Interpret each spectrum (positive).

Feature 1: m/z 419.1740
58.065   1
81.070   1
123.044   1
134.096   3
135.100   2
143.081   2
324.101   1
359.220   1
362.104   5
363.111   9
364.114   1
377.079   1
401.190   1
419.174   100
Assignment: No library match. Tentative formulas, best first: C28H23N2O2+ (score 0.37, explains 66%); C20H27N4O4S+ (score 0.09, explains 76%). Neutral losses: C4H8 to 363.111. Low-mass fragments fit 143.081 C6H11N2O2+, 134.096 C9H12N+, 123.044 C7H7O2+, 81.070 C6H9+, 58.065 C3H8N+. Observed at 4.8 min.

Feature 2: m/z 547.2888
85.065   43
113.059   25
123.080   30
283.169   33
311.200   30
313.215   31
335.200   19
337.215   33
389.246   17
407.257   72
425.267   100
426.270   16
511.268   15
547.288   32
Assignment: Best ion formula, uncertain: C30H43O9+. Estimated probability 0.59. Observed at 4.8 min.

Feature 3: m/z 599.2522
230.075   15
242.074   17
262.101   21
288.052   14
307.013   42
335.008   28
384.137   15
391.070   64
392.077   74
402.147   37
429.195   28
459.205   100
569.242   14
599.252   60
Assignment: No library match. Tentative formulas, best first: C30H39N4O7S+ (score 0.13, explains 100%). Neutral losses: CH2O to 569.242. Observed at 4.9 min.

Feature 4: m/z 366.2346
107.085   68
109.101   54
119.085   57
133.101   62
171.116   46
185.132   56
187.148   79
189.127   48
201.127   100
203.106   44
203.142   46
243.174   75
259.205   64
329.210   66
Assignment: Likely formula C21H32O5 ([M+H]+, ion C21H33O5+). The selected precursor is its M+1 isotope peak. Estimated probability 0.74. Observed at 4.9 min.

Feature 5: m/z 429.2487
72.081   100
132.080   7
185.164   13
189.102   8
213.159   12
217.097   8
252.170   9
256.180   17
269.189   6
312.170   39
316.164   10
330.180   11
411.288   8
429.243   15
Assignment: Likely formula C23H32N4O4 ([M+H]+, ion C23H33N4O4+). Likely class: Carboxylic acids and derivatives. Estimated probability 0.78. Observed at 4.9 min.
Possible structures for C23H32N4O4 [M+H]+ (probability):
- CCC1C(=O)NC(CC(C)C)C(=O)N(C)C(=Cc2ccccc2)C(=O)NCC(=O)N1C (in silico) 0.10
- other 0.90

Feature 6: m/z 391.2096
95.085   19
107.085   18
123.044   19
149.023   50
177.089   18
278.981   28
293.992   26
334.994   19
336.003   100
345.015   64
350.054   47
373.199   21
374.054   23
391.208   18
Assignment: Likely metal adduct ion. Estimated probability 0.53. Observed at 4.9 min.

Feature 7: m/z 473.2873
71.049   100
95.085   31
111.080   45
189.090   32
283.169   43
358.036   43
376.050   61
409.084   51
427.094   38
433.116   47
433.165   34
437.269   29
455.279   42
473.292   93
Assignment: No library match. No confident formula. Low-mass fragments fit 111.080 C7H11O+, 95.085 C7H11+, 71.049 C4H7O+. Observed at 4.9 min.

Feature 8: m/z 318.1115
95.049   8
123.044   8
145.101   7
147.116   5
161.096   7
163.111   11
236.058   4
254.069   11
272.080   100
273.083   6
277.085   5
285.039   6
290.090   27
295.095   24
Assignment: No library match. No confident formula. Low-mass fragments fit 163.111 C11H15O+, 145.101 C11H13+, 123.044 C7H7O2+, 95.049 C6H7O+. Observed at 4.9 min.

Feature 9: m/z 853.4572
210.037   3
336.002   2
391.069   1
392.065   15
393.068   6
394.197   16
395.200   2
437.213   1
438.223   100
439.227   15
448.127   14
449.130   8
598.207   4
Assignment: Best ion formula, uncertain: C48H66N2NaO10+. Another ion of the same compound would help confirm this. Estimated probability 0.60. Observed at 5.0 min.

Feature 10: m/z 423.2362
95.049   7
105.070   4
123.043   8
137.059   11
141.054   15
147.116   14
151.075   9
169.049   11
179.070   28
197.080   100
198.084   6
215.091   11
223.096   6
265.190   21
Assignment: Best ion formula, uncertain: C23H35O7+. Another ion of the same compound would help confirm this. Estimated probability 0.86. Observed at 5.0 min.

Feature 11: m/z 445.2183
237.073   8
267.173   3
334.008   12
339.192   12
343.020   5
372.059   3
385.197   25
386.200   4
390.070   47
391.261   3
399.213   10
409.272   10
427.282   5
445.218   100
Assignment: Likely formula C23H34O7 ([M+Na]+, ion C23H34NaO7+). Observed at 5.0 min.

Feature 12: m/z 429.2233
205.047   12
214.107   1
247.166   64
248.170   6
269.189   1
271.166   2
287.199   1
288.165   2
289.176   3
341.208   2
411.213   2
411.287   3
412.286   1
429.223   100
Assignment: Likely formula C23H34O6 ([M+Na]+, ion C23H34NaO6+). Estimated probability 0.71. Observed at 5.0 min.

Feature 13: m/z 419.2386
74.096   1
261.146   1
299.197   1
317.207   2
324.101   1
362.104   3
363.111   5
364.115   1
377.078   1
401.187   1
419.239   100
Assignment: Composition C22H36NaO6+; not identified further. This scan alone may not settle the call. Observed at 5.0 min.

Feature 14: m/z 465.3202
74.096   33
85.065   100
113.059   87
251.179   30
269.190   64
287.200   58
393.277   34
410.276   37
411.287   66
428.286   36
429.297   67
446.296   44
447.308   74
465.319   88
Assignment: Likely formula C27H44O6 ([M+H]+, ion C27H45O6+). Estimated probability 0.81. Observed at 5.0 min.

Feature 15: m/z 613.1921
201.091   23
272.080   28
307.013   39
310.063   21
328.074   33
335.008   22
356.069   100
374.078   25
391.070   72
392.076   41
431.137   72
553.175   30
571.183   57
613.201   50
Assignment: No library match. No confident formula. Observed at 5.0 min.

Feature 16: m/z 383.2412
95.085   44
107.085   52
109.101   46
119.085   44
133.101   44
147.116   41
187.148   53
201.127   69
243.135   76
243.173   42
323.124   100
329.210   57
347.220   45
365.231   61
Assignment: Likely formula C21H34O6 ([M+H]+, ion C21H35O6+). Estimated probability 0.93. Observed at 5.0 min.

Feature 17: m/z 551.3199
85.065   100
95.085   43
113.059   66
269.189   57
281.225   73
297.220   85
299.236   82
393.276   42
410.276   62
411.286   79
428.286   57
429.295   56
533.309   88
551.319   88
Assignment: Likely formula C30H46O9 ([M+H]+, ion C30H47O9+). Estimated probability 0.86. Observed at 5.0 min.

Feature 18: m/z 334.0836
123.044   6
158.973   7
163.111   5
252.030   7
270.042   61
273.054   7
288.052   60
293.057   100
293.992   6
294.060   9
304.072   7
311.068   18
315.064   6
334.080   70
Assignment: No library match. No confident formula. Low-mass fragments fit 163.111 C11H15O+, 123.044 C7H7O2+. Observed at 5.1 min.

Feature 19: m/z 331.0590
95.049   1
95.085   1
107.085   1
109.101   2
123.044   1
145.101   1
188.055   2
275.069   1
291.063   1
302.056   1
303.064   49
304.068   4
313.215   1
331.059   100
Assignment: Best ion formula, uncertain: C20H11O5+. Estimated probability 0.78. Observed at 5.1 min.
Possible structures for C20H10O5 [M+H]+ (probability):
- O=C1C(O)=c2c(c3ccc(=O)c4c(O)ccc2c4-3)-c2cccc(O)c21 0.25
- other 0.75

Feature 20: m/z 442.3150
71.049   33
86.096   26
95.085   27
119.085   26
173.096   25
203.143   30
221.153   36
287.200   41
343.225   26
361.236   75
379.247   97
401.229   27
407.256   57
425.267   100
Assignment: Composition C24H44NO6+; not identified further. This scan alone may not settle the call. Estimated probability 0.93. Observed at 5.1 min.

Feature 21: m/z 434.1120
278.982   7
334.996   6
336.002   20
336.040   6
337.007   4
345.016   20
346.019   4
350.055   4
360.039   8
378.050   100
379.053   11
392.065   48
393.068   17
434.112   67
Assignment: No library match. Tentative formulas, best first: C17H26NO8P2+ (score 0.43, explains 72%). Neutral losses: C3H6 to 392.065, C4H8 to 378.050. Observed at 5.1 min.

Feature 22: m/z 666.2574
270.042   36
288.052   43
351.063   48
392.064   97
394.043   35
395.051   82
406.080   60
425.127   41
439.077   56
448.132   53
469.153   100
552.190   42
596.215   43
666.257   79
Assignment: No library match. No confident formula. Observed at 5.1 min.

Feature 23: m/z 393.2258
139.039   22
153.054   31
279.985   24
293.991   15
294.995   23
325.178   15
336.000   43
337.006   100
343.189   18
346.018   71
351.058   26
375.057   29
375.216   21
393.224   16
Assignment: Composition C22H33O6+; not identified further. This scan alone may not settle the call. Observed at 5.1 min.

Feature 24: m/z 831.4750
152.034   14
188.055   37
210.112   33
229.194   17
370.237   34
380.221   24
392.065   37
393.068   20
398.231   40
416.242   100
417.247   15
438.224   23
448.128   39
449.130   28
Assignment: Best ion formula, uncertain: C48H67N2O10+. Estimated probability 0.81. Observed at 5.1 min.

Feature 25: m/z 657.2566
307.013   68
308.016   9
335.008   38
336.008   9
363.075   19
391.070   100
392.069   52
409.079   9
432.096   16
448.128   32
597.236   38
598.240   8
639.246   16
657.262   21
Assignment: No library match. No confident formula. Neutral losses: H2O to 639.246, C2H4O2 to 597.236. Observed at 5.1 min.

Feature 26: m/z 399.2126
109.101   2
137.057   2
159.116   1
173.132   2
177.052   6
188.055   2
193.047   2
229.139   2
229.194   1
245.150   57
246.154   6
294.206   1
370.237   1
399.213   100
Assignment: Likely formula C22H32O5 ([M+Na]+, ion C22H32NaO5+). Estimated probability 0.75. Observed at 5.2 min.

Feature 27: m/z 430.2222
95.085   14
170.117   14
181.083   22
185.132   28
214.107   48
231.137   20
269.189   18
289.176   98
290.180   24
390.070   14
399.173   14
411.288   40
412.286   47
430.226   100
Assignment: Best ion formula, uncertain: C24H32NO6+. This scan alone may not settle the call. Observed at 5.2 min.

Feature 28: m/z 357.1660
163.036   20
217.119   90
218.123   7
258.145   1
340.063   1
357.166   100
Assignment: Likely formula C19H26O5 ([M+Na]+, ion C19H26NaO5+). Estimated probability 0.89. Observed at 5.2 min.

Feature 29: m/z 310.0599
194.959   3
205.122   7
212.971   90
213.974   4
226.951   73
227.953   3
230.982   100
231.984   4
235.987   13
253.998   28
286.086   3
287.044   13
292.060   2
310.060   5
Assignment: Likely inorganic or metal-containing ion. Estimated probability 0.80. Observed at 5.2 min.

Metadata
Species: Alternaria
Mass spectrometer: Q Exactive
Method: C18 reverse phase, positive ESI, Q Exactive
Time: 3 weeks
Material: fungal culture extract
Extract: ethyl acetate
Study: Chemical and Genetic Fungal Diversity
